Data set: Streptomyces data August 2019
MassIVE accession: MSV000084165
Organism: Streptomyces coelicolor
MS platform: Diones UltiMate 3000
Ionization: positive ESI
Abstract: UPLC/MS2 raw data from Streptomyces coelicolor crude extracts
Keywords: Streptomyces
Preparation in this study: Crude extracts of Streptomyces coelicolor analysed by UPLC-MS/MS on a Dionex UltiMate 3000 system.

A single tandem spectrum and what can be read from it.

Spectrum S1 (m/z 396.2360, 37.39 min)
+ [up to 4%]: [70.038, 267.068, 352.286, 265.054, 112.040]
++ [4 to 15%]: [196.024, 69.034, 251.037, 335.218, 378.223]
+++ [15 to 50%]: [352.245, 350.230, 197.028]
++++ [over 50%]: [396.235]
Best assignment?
Best ion formula, uncertain: C24H31N2O3+. The selected precursor is its M+1 isotope peak.
